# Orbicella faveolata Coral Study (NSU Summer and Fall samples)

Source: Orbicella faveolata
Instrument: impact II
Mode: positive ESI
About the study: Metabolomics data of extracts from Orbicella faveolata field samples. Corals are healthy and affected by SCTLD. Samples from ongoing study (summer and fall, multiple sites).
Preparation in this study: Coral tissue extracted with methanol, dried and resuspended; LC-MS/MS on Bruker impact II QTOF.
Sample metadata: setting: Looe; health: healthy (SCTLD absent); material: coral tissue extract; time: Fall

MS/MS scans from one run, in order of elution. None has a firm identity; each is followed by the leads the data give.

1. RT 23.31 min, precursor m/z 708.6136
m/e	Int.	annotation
81.070	6	C6H9+
85.028	98	C4H5O2+
95.085	13	C7H11+
109.101	7	C8H13+
121.101	5	C9H13+
706.597	42
708.612	100	precursor
-> Best ion formula, uncertain: C43H82NO6+. This scan alone may not settle the call.

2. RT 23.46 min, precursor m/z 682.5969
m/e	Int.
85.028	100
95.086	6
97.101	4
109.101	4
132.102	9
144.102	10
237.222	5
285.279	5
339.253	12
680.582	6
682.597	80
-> Candidate ion formulas, none certain: C41H80NO6+ 0.84. If C41H80NO6+: main product ions: 339.253 C20H35O4+, 285.279 C18H37O2+, 237.222 C16H29O+, 109.101 C8H13+, 97.101 C7H13+, 95.086 C7H11+, 85.028 C4H5O2+.

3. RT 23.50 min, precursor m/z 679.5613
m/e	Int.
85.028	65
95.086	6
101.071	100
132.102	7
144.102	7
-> Candidate ion formulas, none certain: C40H75N2O6+ 0.27. Small ions: 144.102 C7H14NO2+, 132.102 C6H14NO2+, 101.071 C4H9N2O+, 95.086 C7H11+, 85.028 C4H5O2+.

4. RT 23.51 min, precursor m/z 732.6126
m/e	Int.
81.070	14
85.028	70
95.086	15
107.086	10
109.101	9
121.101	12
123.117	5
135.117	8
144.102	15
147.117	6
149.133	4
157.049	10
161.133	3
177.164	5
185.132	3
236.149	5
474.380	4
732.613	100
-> Candidate ion formulas, none certain: C45H82NO6+ 0.57. If C45H82NO6+: fragments: 474.380 C26H52NO6+, 236.149 C10H22NO5+, 185.132 C14H17+, 177.164 C13H21+, 161.133 C12H17+, 157.049 C7H9O4+, 149.133 C11H17+, 147.117 C11H15+, 135.117 C10H15+, 123.117 C9H15+, 121.101 C9H13+, 109.101 C8H13+, 107.086 C8H11+, 95.086 C7H11+, 85.028 C4H5O2+, 81.070 C6H9+.

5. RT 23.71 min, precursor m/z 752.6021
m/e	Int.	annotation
81.070	4	C6H9+
86.097	5	C5H12N+
93.070	6	C7H9+
104.107	79	C5H14NO+
107.086	4	C8H11+
121.101	4	C9H13+
132.102	29	C6H14NO2+
184.073	21
361.274	20	C23H37O3+
392.291	10	C24H40O4+•
752.601	100	precursor
-> Best ion formula, uncertain: C44H82NO8+.

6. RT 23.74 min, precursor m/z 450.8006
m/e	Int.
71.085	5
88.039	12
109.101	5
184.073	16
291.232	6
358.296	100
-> Small ions: 109.101 C8H13+, 88.039 C3H6NO2+, 71.085 C5H11+.

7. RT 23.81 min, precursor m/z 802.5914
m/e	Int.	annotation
104.107	11	C5H14NO+
184.073	100
800.594	13
-> Likely the lipid PC 36:2;O (C44H84NO9P, [M+H]+). This scan alone may not settle the call.

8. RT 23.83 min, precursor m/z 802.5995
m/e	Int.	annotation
104.107	14	C5H14NO+
132.102	5	C6H14NO2+
184.073	100
800.591	14
-> Likely the lipid PC 36:2;O (C44H84NO9P, [M+H]+).
